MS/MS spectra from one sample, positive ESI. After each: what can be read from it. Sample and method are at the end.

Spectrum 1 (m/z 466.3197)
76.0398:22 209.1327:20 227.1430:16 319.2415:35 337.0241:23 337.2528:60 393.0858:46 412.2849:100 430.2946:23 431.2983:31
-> [M+H]+ of C26H43NO6; best candidate, uncertain: glycocholic acid, CC(CCC(=O)NCC(=O)O)C1CCC2C3C(O)CC4CC(O)CCC4(C)C3CC(O)C12C. Likely class: Steroids and steroid derivatives. (p = 0.67). tR 347 s.
Possible structures for C26H43NO6 [M+H]+ (probability): glycocholic acid, CC(CCC(=O)NCC(=O)O)C1CCC2C3C(O)CC4CC(O)CCC4(C)C3CC(O)C12C, p=67%; CC(CCC(=O)NCC(=O)O)C1CCC2C3(O)CCC4CC(O)CCC4(C)C3CC(O)C12C, p=6%; none of these, p=27%
Peaks: 76.0398 C2H6NO2+; 209.1327 C16H17+; 227.1430 C16H19O+; 319.2415 C24H31+; 337.2528 C24H33O+; 412.2849 C26H38NO3+; 430.2946 C26H40NO4+

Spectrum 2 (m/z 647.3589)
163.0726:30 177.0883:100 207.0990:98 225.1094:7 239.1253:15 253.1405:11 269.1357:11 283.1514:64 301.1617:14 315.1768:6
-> Best ion formula, uncertain: C24H47N12O9+. (p = 0.54). tR 347 s.
Possible structures for C24H46N12O9 [M+H]+ (probability): COCN(COC)c1nc(NCOCNc2nc(N(COC)COC)nc(N(COC)COC)n2)nc(N(COC)COC)n1, p=33%; none of these, p=67%
Peaks: 163.0726 C6H7N6+; 177.0883 C7H9N6+; 207.0990 C8H11N6O+; 239.1253 C9H15N6O2+

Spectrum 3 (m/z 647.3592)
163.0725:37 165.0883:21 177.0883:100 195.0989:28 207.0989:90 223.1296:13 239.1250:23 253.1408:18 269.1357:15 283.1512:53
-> Best ion formula, uncertain: C24H47N12O9+. (p = 0.54). tR 353 s.
Possible structures for C24H46N12O9 [M+H]+ (probability): COCN(COC)c1nc(NCOCNc2nc(N(COC)COC)nc(N(COC)COC)n2)nc(N(COC)COC)n1, p=33%; none of these, p=67%
Peaks: 163.0725 C6H7N6+; 165.0883 C6H9N6+; 177.0883 C7H9N6+; 195.0989 C7H11N6O+; 207.0989 C8H11N6O+

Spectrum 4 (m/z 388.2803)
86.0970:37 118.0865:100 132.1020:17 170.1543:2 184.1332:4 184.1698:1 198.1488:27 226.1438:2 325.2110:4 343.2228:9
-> Formula candidates: C19H38N3O5+ (score 0.79, explains 100%). If right, neutral C19H37N3O5, [M+H]+. If C19H38N3O5+: main product ions: 343.2228 C17H31N2O5+, 325.2110 C17H29N2O4+, 198.1488 C11H20NO2+, 132.1020 C6H14NO2+, 118.0865 C5H12NO2+, 86.0970 C5H12N+. tR 357 s.

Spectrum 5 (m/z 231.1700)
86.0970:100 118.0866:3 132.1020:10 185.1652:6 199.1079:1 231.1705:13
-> Tentatively H-Ile-Val-OH, CCC(C)C(N)C(=O)NC(C(=O)O)C(C)C or a related isomer (C11H22N2O3, [M+H]+). Likely class: Carboxylic acids and derivatives. (p = 0.56). tR 359 s.
Possible structures for C11H22N2O3 [M+H]+ (probability): H-Ile-Val-OH, CCC(C)C(N)C(=O)NC(C(=O)O)C(C)C, p=26%; Leucylvaline, CC(C)CC(N)C(=O)NC(C(=O)O)C(C)C, p=6%; none of these, p=68%
Peaks: 86.0970 C5H12N+; 132.1020 C6H14NO2+; 185.1652 C10H21N2O+; 231.1705 C11H23N2O3+ precursor

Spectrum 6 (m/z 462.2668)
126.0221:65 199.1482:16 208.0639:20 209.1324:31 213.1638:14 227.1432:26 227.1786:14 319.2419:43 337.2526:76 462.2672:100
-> Best ion formula, uncertain: C26H40NO4S+. (p = 0.64). tR 360 s.
Peaks: 126.0221 C2H8NO3S+; 199.1482 C15H19+; 208.0639 C7H14NO4S+; 209.1324 C16H17+; 213.1638 C16H21+; 227.1432 C16H19O+; 227.1786 C17H23+; 319.2419 C24H31+; 337.2526 C24H33O+; 462.2672 C26H40NO4S+ precursor

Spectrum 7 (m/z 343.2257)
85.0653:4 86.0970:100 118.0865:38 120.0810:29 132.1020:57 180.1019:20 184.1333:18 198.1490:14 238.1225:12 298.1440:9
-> Small ions: 132.1020 C6H14NO2+, 120.0810 C8H10N+, 118.0865 C5H12NO2+, 86.0970 C5H12N+. tR 363 s.

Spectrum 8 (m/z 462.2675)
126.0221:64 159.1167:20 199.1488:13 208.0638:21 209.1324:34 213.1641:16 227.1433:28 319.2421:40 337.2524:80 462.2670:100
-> Best ion formula, uncertain: C26H40NO4S+. (p = 0.64). tR 366 s.
Peaks: 126.0221 C2H8NO3S+; 159.1167 C12H15+; 199.1488 C15H19+; 208.0638 C7H14NO4S+; 209.1324 C16H17+; 213.1641 C16H21+; 227.1433 C16H19O+; 319.2421 C24H31+; 337.2524 C24H33O+; 462.2670 C26H40NO4S+ precursor

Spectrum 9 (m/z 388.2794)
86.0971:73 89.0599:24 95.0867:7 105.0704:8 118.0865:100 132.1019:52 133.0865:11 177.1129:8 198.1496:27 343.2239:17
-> Small ions: 133.0865 C6H13O3+, 132.1019 C6H14NO2+, 118.0865 C5H12NO2+, 105.0704 C8H9+, 89.0599 C4H9O2+, 86.0971 C5H12N+. Formula candidates: C19H38N3O5+ (score 0.10, explains 86%). tR 367 s.

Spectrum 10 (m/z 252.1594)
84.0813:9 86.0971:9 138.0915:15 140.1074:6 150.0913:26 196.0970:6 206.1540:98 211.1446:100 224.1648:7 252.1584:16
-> The ion is C14H22NO3+. (p = 0.99). tR 368 s.
Peaks: 84.0813 C5H10N+; 86.0971 C5H12N+; 138.0915 C8H12NO+; 140.1074 C8H14NO+; 150.0913 C9H12NO+; 196.0970 C10H14NO3+; 206.1540 C13H20NO+; 224.1648 C13H22NO2+; 252.1584 C14H22NO3+ precursor

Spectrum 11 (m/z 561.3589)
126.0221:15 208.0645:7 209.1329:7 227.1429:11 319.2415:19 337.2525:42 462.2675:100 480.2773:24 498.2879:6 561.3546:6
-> Likely formula C28H49NO7S ([M+NH4]+, ion C28H53N2O7S+). Likely class: Steroids and steroid derivatives. (p = 0.82). tR 368 s.
Possible structures for C28H49NO7S [M+NH4]+ (probability): CCOC1CCC2(C)C(C1)CC(O)C1C2CC(O)C2(C)C(C(C)CCC(=O)NCCS(=O)(=O)O)CCC12 (in silico), p=7%; CCOC1CC2CC(O)CCC2(C)C2CC(O)C3(C)C(C(C)CCC(=O)NCCS(=O)(=O)O)CCC3C12 (in silico), p=6%; none of these, p=87%
Peaks: 126.0221 C2H8NO3S+; 208.0645 C7H14NO4S+; 227.1429 C16H19O+; 319.2415 C16H35N2O2S+; 337.2525 C16H37N2O3S+; 462.2675 C26H40NO4S+; 480.2773 C26H42NO5S+; 498.2879 C26H44NO6S+; 561.3546 C28H53N2O7S+ precursor

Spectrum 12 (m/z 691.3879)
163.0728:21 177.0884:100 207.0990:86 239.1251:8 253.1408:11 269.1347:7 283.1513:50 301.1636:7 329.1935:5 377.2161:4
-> Formula candidates: C32H60NaO14+ (score 0.16, explains 93%). tR 368 s.

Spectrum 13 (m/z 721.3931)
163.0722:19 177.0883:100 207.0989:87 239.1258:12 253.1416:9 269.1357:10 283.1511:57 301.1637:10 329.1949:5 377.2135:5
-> Formula candidates: C40H58NaO10+ (score 0.15, explains 84%). tR 370 s.

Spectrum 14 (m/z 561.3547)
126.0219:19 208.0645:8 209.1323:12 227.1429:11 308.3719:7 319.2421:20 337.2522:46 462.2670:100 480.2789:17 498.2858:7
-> Likely formula C28H49NO7S ([M+NH4]+, ion C28H53N2O7S+). Likely class: Steroids and steroid derivatives. (p = 0.81). tR 370 s.
Possible structures for C28H49NO7S [M+NH4]+ (probability): CCOC1CCC2(C)C(C1)CC(O)C1C2CC(O)C2(C)C(C(C)CCC(=O)NCCS(=O)(=O)O)CCC12 (in silico), p=7%; CCOC1CC2CC(O)CCC2(C)C2CC(O)C3(C)C(C(C)CCC(=O)NCCS(=O)(=O)O)CCC3C12 (in silico), p=6%; none of these, p=87%
Peaks: 126.0219 C2H8NO3S+; 208.0645 C7H14NO4S+; 227.1429 C16H19O+; 319.2421 C16H35N2O2S+; 337.2522 C16H37N2O3S+; 462.2670 C26H40NO4S+; 480.2789 C26H42NO5S+

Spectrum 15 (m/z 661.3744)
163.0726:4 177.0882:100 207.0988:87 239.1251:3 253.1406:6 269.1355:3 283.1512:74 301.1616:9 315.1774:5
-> Formula candidates: C31H58NaO13+ (score 0.21, explains 100%). tR 371 s.

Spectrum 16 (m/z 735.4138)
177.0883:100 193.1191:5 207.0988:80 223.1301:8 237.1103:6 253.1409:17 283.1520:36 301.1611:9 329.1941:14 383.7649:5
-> Formula candidates: C34H64NaO15+ (score 0.16, explains 91%). tR 371 s.

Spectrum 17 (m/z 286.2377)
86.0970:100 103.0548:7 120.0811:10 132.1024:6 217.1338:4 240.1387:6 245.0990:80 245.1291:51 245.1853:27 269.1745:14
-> Likely formula C16H31NO3 ([M+H]+, ion C16H32NO3+). Much of the strong signal is not assigned to this ion. tR 374 s.

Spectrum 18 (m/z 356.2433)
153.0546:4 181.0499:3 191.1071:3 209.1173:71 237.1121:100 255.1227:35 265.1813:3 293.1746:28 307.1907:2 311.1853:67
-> Likely formula C19H30O5 ([M+NH4]+, ion C19H34NO5+). (p = 0.87). tR 374 s.
Peaks: 209.1173 C12H17O3+; 255.1227 C13H19O5+; 293.1746 C17H25O4+; 311.1853 C17H27O5+

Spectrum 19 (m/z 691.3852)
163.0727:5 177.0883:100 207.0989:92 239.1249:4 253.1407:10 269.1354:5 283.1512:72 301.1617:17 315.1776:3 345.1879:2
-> Formula candidates: C32H60NaO14+ (score 0.22, explains 98%). tR 375 s.

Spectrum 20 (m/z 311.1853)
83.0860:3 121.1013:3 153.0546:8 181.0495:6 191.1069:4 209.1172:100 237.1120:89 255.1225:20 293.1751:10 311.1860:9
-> Best ion formula, uncertain: C17H27O5+. (p = 0.83). tR 375 s.
Peaks: 153.0546 C8H9O3+; 181.0495 C9H9O4+; 209.1172 C12H17O3+; 237.1120 C13H17O4+; 255.1225 C13H19O5+; 293.1751 C17H25O4+; 311.1860 C17H27O5+ precursor

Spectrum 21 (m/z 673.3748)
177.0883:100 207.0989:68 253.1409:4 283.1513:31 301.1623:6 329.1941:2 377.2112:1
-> Formula candidates: C36H58NaO8S+ (score 0.18, explains 100%). tR 376 s.

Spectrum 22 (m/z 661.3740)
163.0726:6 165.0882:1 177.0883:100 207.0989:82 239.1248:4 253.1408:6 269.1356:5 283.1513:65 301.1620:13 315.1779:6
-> Formula candidates: C38H54NaO8+ (score 0.12, explains 100%). tR 376 s.

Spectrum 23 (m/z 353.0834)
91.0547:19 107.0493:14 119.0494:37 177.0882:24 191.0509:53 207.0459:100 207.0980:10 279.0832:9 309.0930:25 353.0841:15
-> Precursor loses CO2 to 309.0930. Small ions: 107.0493 C7H7O+, 91.0547 C7H7+. tR 376 s.

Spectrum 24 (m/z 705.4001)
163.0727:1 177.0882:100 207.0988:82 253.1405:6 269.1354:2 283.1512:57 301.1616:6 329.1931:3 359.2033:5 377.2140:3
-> Formula candidates: C40H58NaO9+ (score 0.12, explains 100%). tR 378 s.

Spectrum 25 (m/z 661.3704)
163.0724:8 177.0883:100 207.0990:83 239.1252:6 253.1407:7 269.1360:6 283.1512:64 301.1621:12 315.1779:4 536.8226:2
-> Formula candidates: C38H54NaO8+ (score 0.25, explains 90%). tR 379 s.

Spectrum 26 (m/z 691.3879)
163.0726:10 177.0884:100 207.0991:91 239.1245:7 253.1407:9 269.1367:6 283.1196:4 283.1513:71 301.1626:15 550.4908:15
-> Formula candidates: C32H60NaO14+ (score 0.34, explains 76%). tR 381 s.

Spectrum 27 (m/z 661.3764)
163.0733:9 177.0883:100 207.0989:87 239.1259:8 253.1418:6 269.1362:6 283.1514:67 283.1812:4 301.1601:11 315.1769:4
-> Unknown. tR 381 s.

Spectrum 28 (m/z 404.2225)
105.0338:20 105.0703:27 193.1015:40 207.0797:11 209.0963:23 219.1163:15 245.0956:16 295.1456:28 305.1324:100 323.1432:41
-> Best ion formula, uncertain: C26H30NO3+. (p = 0.79). tR 384 s.
Peaks: 105.0338 C7H5O+; 105.0703 C8H9+; 193.1015 C15H13+; 207.0797 C15H11O+; 209.0963 C15H13O+; 219.1163 C17H15+; 245.0956 C18H13O+; 305.1324 C24H17+; 323.1432 C24H19O+

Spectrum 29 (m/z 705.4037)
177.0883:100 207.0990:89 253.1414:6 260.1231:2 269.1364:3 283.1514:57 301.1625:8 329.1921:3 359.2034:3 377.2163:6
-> Formula candidates: C33H62NaO14+ (score 0.17, explains 85%). tR 387 s.

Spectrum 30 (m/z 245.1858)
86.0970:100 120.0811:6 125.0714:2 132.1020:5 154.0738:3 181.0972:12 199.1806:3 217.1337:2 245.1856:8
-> Likely formula C12H24N2O3 ([M+H]+, ion C12H25N2O3+). Likely class: Carboxylic acids and derivatives. (p = 1.00). tR 393 s.
Possible structures for C12H24N2O3 [M+H]+ (probability): Leucylleucine, CC(C)CC(N)C(=O)NC(CC(C)C)C(=O)O, p=30%; H-Leu-Ile-OH, CCC(C)C(NC(=O)C(N)CC(C)C)C(=O)O, p=5%; Isoleucylisoleucine, CCC(C)C(N)C(=O)NC(C(=O)O)C(C)CC, p=3%; H-Ile-Leu-OH, CCC(C)C(N)C(=O)NC(CC(C)C)C(=O)O, p=3%; none of these, p=59%
Peaks: 86.0970 C5H12N+; 120.0811 C8H10N+; 132.1020 C6H14NO2+; 245.1856 C12H25N2O3+ precursor

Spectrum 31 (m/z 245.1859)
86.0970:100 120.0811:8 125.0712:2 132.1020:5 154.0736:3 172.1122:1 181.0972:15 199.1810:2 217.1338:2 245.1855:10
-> Likely formula C12H24N2O3 ([M+H]+, ion C12H25N2O3+). Likely class: Carboxylic acids and derivatives. (p = 1.00). tR 399 s.
Possible structures for C12H24N2O3 [M+H]+ (probability): Leucylleucine, CC(C)CC(N)C(=O)NC(CC(C)C)C(=O)O, p=30%; H-Leu-Ile-OH, CCC(C)C(NC(=O)C(N)CC(C)C)C(=O)O, p=5%; Isoleucylisoleucine, CCC(C)C(N)C(=O)NC(C(=O)O)C(C)CC, p=3%; H-Ile-Leu-OH, CCC(C)C(N)C(=O)NC(CC(C)C)C(=O)O, p=3%; none of these, p=59%
Peaks: 86.0970 C5H12N+; 120.0811 C8H10N+; 132.1020 C6H14NO2+; 245.1855 C12H25N2O3+ precursor

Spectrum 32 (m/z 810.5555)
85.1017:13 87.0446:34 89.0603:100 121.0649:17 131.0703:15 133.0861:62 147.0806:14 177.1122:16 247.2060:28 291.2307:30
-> Tentatively CCCCCCCCCc1ccc(OCCOCCOCCOCCOCCOCCOCCOCCOCCOCCOCCOCCOCCO)cc1 or a related isomer (C41H76O14, [M+NH4]+). (p = 0.52). tR 403 s.
Possible structures for C41H76O14 [M+NH4]+ (probability): CCCCCCCCCc1ccc(OCCOCCOCCOCCOCCOCCOCCOCCOCCOCCOCCOCCOCCO)cc1, p=23%; CCCCCCC(C)(C)c1ccc(OCCOCCOCCOCCOCCOCCOCCOCCOCCOCCOCCOCCOCCO)cc1, p=5%; CCC(C)CCC(CC)c1ccc(OCCOCCOCCOCCOCCOCCOCCOCCOCCOCCOCCOCCOCCO)cc1, p=5%; CCCCCC(C)(CC)c1ccc(OCCOCCOCCOCCOCCOCCOCCOCCOCCOCCOCCOCCOCCO)cc1, p=3%; none of these, p=64%
Peaks: 85.1017 C6H13+; 87.0446 C4H7O2+; 89.0603 C4H9O2+; 121.0649 C8H9O+; 131.0703 C6H11O3+; 133.0861 C6H13O3+; 147.0806 C10H11O+; 177.1122 C8H17O4+; 247.2060 C17H27O+; 291.2307 C19H31O2+

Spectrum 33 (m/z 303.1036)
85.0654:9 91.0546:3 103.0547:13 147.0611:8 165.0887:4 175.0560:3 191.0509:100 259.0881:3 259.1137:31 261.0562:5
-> Precursor loses CO2 to 259.1137. Small ions: 103.0547 C8H7+, 85.0654 C5H9O+. Formula candidates: C17H16FO4+ (score 0.18, explains 87%). tR 423 s.

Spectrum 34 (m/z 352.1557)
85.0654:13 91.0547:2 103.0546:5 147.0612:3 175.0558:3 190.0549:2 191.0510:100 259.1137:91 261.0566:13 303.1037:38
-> Small ions: 85.0654 C5H9O+. Formula candidates: C16H27NNaO4S+ (score 0.09, explains 84%). tR 426 s.

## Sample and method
Organism: Alteromonas
Mass spectrometer: Q Exactive
Run details: extract: PPL SPE, acidified to pH 2; medium: iron-free medium; genotype: wild type; method: native ESI with post-column iron addition
Title: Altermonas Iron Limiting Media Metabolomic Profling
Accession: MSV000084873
